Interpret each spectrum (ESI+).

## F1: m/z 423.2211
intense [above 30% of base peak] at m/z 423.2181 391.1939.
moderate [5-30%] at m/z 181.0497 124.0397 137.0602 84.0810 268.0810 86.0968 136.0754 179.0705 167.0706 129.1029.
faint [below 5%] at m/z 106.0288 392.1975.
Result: Fragments with one fitting formula: 137.0602 C8H9O2+, 129.1029 C6H13N2O+, 124.0397 C6H6NO2+, 86.0968 C5H12N+, 84.0810 C5H10N+. RT 2.6 min.

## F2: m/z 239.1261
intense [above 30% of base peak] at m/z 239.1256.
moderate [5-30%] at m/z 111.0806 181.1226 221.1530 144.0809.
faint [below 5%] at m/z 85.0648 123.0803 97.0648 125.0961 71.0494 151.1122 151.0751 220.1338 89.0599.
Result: Fragments with one fitting formula: 144.0809 C10H10N+, 125.0961 C8H13O+, 123.0803 C8H11O+, 111.0806 C7H11O+, 97.0648 C6H9O+, 89.0599 C4H9O2+, 85.0648 C5H9O+, 71.0494 C4H7O+. RT 2.6 min.

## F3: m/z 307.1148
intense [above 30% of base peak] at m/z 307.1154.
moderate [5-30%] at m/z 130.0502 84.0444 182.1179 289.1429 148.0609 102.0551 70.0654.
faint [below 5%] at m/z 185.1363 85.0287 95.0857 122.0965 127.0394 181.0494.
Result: Fragments with one fitting formula: 130.0502 C5H8NO3+, 127.0394 C6H7O3+, 122.0965 C8H12N+, 102.0551 C4H8NO2+, 95.0857 C7H11+, 85.0287 C4H5O2+, 84.0444 C4H6NO+, 70.0654 C4H8N+. Often a marker: 84.0444 (glutamate or glutamine fragment), 70.0654 (proline immonium); isomers are possible. RT 2.6 min.

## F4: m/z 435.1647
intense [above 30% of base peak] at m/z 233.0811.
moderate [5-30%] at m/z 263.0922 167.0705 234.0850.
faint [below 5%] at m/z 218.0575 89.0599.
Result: Tentatively Ciwujiatone, COc1cc(C(=O)C2COC(c3cc(OC)c(O)c(OC)c3)C2CO)cc(OC)c1O (C22H26O9, [M+H]+). Likely class: Furanoid lignans. Estimated probability 0.66. RT 2.6 min.
Candidates for C22H26O9 [M+H]+, with the chance of each: 66% Ciwujiatone, COc1cc(C(=O)C2COC(c3cc(OC)c(O)c(OC)c3)C2CO)cc(OC)c1O; 34% other
Annotated peaks: 263.0922 = C14H15O5+; 233.0811 = C13H13O4+; 167.0705 = C9H11O3+

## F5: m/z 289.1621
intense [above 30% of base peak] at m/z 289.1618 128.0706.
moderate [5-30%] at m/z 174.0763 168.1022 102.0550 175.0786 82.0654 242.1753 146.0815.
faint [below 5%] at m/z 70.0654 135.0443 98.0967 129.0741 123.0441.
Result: Fragments with one fitting formula: 128.0706 C6H10NO2+, 102.0550 C4H8NO2+, 98.0967 C6H12N+, 82.0654 C5H8N+, 70.0654 C4H8N+. RT 2.6 min.

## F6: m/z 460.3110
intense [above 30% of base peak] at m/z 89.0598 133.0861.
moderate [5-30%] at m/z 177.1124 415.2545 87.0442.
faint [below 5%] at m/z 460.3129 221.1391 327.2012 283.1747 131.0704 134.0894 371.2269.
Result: Tentatively PEG-10EO, CCOCCOCCOCCOCCOCCOCCOCCOCCOCCO (C20H42O10, [M+NH4]+). Likely class: Organooxygen compounds. Estimated probability 0.55. RT 2.6 min.
Candidates for C20H42O10 [M+NH4]+, with the chance of each: 55% PEG-10EO, CCOCCOCCOCCOCCOCCOCCOCCOCCOCCO; 45% other
Annotated peaks: 460.3129 = C20H46NO10+ precursor; 415.2545 = C18H39O10+ loss of C2H7N; 177.1124 = C8H17O4+; 133.0861 = C6H13O3+; 89.0598 = C4H9O2+; 87.0442 = C4H7O2+

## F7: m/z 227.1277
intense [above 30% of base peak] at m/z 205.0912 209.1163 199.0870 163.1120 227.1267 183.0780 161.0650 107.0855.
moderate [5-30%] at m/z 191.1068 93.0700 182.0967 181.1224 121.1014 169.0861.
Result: Mass differences fit H2O to 209.1163, 2 H2O to 191.1068, CH2O2 to 181.1224, CH2O2 + H2O to 163.1120. Fragments with one fitting formula: 163.1120 C11H15O+, 121.1014 C9H13+, 107.0855 C8H11+, 93.0700 C7H9+. RT 2.6 min.

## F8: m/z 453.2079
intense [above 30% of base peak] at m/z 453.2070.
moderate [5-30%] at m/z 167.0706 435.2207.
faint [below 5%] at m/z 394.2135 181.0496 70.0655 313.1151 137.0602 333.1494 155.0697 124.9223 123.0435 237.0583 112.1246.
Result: Fragments with one fitting formula: 137.0602 C8H9O2+, 70.0655 C4H8N+. Often a marker: 70.0655 (proline immonium); isomers are possible. RT 2.6 min.

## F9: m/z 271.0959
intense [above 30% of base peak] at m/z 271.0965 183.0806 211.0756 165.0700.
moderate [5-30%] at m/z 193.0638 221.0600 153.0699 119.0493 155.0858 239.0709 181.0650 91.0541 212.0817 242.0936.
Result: [M+H]+ of C16H14O4; a weak lead is COc1cc(C=Cc2ccc(O)c(C=O)c2)ccc1O or something close to it. Likely class: Stilbenes. Estimated probability 0.50. RT 2.6 min.
Candidates for C16H14O4 [M+H]+, with the chance of each: 12% COc1cc(C=Cc2ccc(O)c(C=O)c2)ccc1O; 5% COc1cc(C=Cc2ccc(O)cc2)cc(C=O)c1O (in silico); 83% other
Annotated peaks: 271.0965 = C16H15O4+ precursor; 242.0936 = C15H14O3+•; 239.0709 = C15H11O3+ loss of CH4O; 221.0600 = C15H9O2+ loss of CH6O2; 211.0756 = C14H11O2+ loss of C2H4O2; 183.0806 = C13H11O+ loss of C3H4O3; 181.0650 = C13H9O+ loss of C3H6O3; 165.0700 = C13H9+; 155.0858 = C12H11+; 153.0699 = C12H9+; 119.0493 = C8H7O+; 91.0541 = C7H7+

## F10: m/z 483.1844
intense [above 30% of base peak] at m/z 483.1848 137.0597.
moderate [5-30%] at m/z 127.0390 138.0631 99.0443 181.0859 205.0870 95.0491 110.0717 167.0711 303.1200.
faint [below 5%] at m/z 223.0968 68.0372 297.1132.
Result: Fragments with one fitting formula: 167.0711 C9H11O3+, 127.0390 C6H7O3+, 99.0443 C5H7O2+, 95.0491 C6H7O+. Tentative formulas, best first: C22H28N4NaO7+ 0.08. RT 2.6 min.

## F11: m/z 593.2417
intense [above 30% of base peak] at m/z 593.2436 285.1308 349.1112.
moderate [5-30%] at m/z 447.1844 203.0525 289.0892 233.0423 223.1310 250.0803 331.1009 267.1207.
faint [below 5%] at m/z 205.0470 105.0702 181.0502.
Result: Mass differences fit C6H10O4 to 447.1844. Fragments with one fitting formula: 105.0702 C8H9+. RT 2.6 min.

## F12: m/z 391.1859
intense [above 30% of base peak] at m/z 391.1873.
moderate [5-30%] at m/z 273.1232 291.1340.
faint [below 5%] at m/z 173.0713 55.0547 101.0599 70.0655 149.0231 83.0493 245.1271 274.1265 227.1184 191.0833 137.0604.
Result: Tentative composition C20H27N2O6+. This ion alone may not settle the call. Estimated probability 0.66. RT 2.6 min.
Annotated peaks: 391.1873 = C20H27N2O6+ precursor; 291.1340 = C15H19N2O4+; 273.1232 = C15H17N2O3+; 227.1184 = C14H15N2O+; 173.0713 = C10H9N2O+; 149.0231 = C8H5O3+; 137.0604 = C8H9O2+; 101.0599 = C5H9O2+; 83.0493 = C5H7O+; 70.0655 = C4H8N+; 55.0547 = C4H7+

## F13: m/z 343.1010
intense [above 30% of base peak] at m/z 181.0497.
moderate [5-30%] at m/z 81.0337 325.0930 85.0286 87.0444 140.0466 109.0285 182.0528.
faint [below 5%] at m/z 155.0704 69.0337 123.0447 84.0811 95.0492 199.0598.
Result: [M+H-H2O]+ of C15H20O10; a weak lead is COc1cc(C(=O)OCC2OC(O)C(O)C(O)C2O)cc(OC)c1O or something close to it. Likely class: Tannins. Estimated probability 0.52. RT 2.7 min.
Candidates for C15H20O10 [M+H-H2O]+, with the chance of each: 40% COc1cc(C(=O)OCC2OC(O)C(O)C(O)C2O)cc(OC)c1O; 5% Benzoic acid + 1O, 2MeO, O-Hex, COc1cc(C(=O)OC2OC(CO)C(O)C(O)C2O)cc(OC)c1O; 55% other
Annotated peaks: 325.0930 = C15H17O8+ loss of H2O; 181.0497 = C9H9O4+; 155.0704 = C8H11O3+; 109.0285 = C6H5O2+; 87.0444 = C4H7O2+; 85.0286 = C4H5O2+; 81.0337 = C5H5O+; 69.0337 = C4H5O+

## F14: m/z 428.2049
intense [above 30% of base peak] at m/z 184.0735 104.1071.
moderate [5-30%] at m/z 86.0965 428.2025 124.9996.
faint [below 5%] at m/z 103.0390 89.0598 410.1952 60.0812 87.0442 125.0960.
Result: Probably LPC 9:1;O2, C17H34NO9P, as [M+H]+. Estimated probability 0.78. RT 2.7 min.
Annotated peaks: 428.2025 = C17H35NO9P+ precursor; 184.0735 = C5H15NO4P+; 124.9996 = C2H6O4P+; 104.1071 = C5H14NO+; 103.0390 = C4H7O3+; 89.0598 = C4H9O2+; 86.0965 = C5H12N+

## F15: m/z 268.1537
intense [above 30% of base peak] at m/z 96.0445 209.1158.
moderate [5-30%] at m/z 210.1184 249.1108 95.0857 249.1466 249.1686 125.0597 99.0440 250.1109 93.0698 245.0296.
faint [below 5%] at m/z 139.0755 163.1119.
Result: Tentative composition C14H22NO4+. This ion alone may not settle the call. RT 2.7 min.

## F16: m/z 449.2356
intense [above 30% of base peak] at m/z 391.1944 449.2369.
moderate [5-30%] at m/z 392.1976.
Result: Likely formula C19H38O10 ([M+Na]+, ion C19H38NaO10+). This ion alone may not settle the call. Estimated probability 0.76. RT 2.7 min.
Annotated peaks: 449.2369 = C19H38NaO10+ precursor; 391.1944 = C16H32NaO9+ loss of C3H6O

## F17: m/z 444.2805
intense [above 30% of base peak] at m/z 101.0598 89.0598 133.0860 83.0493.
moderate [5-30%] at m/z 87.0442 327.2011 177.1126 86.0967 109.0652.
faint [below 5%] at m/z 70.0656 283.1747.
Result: Likely formula C19H38O10 ([M+NH4]+, ion C19H42NO10+). Estimated probability 0.81. RT 2.7 min.
Annotated peaks: 327.2011 = C14H31O8+; 283.1747 = C12H27O7+; 177.1126 = C8H17O4+; 133.0860 = C6H13O3+; 109.0652 = C7H9O+; 101.0598 = C5H9O2+; 89.0598 = C4H9O2+; 87.0442 = C4H7O2+; 83.0493 = C5H7O+

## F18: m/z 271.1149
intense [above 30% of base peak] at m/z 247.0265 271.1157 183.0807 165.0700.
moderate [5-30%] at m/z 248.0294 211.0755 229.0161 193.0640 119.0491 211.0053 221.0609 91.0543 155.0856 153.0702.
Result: Tentative composition C11H20NaO6+. This ion alone may not settle the call. Much of the strong signal is not assigned to this ion. RT 2.7 min.

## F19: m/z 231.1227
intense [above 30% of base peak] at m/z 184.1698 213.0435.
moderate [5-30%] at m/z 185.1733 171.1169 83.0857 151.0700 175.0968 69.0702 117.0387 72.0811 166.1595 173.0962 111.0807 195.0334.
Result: The ion is C11H19O5+. A better scan would help confirm this. Much of the strong signal is not assigned to this ion. RT 2.7 min.

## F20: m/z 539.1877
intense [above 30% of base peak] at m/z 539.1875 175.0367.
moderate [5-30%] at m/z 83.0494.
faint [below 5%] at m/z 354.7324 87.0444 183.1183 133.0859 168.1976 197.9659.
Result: Tentative composition C27H32NaO10+. Estimated probability 0.51. RT 2.7 min.
Annotated peaks: 539.1875 = C27H32NaO10+ precursor; 175.0367 = C8H8NaO3+; 133.0859 = C6H13O3+; 87.0444 = C4H7O2+; 83.0494 = C5H7O+

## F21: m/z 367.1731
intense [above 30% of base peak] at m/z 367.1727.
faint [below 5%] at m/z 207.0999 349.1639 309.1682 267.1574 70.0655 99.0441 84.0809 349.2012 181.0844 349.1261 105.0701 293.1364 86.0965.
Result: Mass differences fit H2O to 349.1639. Fragments with one fitting formula: 105.0701 C8H9+, 99.0441 C5H7O2+, 86.0965 C5H12N+, 84.0809 C5H10N+, 70.0655 C4H8N+. Often a marker: 86.0965 (leucine or isoleucine immonium), 84.0809 (lysine or pipecolate immonium), 70.0655 (proline immonium); isomers are possible. RT 2.7 min.

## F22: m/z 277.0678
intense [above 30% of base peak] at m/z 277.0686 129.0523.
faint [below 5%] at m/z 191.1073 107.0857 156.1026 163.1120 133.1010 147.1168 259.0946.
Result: Tentatively 2-[2-(2-hydroxyethoxy)ethoxycarbonyl]benzoic acid, O=C(O)c1ccccc1C(=O)OCCOCCO (C12H14O6, [M+Na]+). Likely class: Benzene and substituted derivatives. Estimated probability 0.52. RT 2.7 min.
Candidates for C12H14O6 [M+Na]+, with the chance of each: 52% 2-[2-(2-hydroxyethoxy)ethoxycarbonyl]benzoic acid, O=C(O)c1ccccc1C(=O)OCCOCCO; 48% other
Annotated peaks: 277.0686 = C12H14NaO6+ precursor; 129.0523 = C4H10NaO3+

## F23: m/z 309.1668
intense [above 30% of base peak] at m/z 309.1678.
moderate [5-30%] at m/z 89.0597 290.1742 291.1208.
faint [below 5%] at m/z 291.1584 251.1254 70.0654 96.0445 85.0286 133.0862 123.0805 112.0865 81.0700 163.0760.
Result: Fragments with one fitting formula: 133.0862 C6H13O3+, 123.0805 C8H11O+, 112.0865 C5H10N3+, 96.0445 C5H6NO+, 89.0597 C4H9O2+, 85.0286 C4H5O2+, 81.0700 C6H9+, 70.0654 C4H8N+. Often a marker: 133.0862 (polyethylene glycol unit), 89.0597 (polyethylene glycol unit), 70.0654 (proline immonium); isomers are possible. RT 2.7 min.

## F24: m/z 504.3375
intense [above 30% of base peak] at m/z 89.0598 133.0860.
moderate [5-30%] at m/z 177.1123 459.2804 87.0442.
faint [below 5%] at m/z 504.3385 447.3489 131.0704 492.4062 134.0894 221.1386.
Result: Tentatively CCOCCOCCOCCOCCOCCOCCOCCOCCOCCOCCO (C22H46O11, [M+NH4]+). Likely class: Organooxygen compounds. Estimated probability 0.64. RT 2.7 min.
Candidates for C22H46O11 [M+NH4]+, with the chance of each: 64% CCOCCOCCOCCOCCOCCOCCOCCOCCOCCOCCO; 3% OCCOCCOCCOCCOCCCCOCCOCCOCCOCCOCCO; 33% other
Annotated peaks: 504.3385 = C22H50NO11+ precursor; 459.2804 = C20H43O11+ loss of C2H7N; 177.1123 = C8H17O4+; 133.0860 = C6H13O3+; 89.0598 = C4H9O2+; 87.0442 = C4H7O2+

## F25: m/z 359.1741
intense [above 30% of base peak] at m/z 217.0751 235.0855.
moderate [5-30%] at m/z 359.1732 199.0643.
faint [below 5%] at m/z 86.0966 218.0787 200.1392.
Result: Reads as metal adduct ion. Estimated probability 0.77. RT 2.8 min.

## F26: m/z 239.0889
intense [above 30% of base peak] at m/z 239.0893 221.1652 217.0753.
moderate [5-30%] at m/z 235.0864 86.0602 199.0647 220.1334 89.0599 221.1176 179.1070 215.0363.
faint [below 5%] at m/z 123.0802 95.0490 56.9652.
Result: Tentative composition C10H16NaO5+. This ion alone may not settle the call. RT 2.8 min.

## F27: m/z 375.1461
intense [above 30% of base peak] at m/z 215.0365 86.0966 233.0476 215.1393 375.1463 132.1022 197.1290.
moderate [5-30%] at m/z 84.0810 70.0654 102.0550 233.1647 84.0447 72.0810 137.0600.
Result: Tentative formulas, best first: C19H24N2O4P+ 0.55. The first would be C19H23N2O4P as [M+H]+. Assuming C19H24N2O4P+: main product ions: 233.1647 C14H21N2O+, 86.0966 C5H12N+, 84.0810 C5H10N+, 84.0447 C4H6NO+, 72.0810 C4H10N+, 70.0654 C4H8N+. RT 2.8 min.

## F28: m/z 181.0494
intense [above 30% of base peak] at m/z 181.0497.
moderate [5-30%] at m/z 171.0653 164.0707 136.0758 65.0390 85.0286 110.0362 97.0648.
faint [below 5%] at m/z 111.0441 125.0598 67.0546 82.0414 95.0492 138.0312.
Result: The ion is C9H9O4+. RT 2.8 min.

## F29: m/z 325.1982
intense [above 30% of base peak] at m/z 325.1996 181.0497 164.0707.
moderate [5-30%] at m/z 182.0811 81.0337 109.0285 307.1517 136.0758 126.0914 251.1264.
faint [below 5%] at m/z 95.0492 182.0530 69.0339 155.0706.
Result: Fragments with one fitting formula: 136.0758 C8H10NO+, 126.0914 C7H12NO+, 109.0285 C6H5O2+, 95.0492 C6H7O+, 81.0337 C5H5O+, 69.0339 C4H5O+. RT 2.8 min.

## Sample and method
Organism: Homo sapiens
Mass spectrometer: Q Exactive
Preparation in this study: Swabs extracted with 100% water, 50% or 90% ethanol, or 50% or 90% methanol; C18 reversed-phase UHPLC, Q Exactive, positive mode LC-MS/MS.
Run details: extract: 100% water; material: feces; method: C18 RP-UHPLC Q Exactive positive; swab type: S2
Project: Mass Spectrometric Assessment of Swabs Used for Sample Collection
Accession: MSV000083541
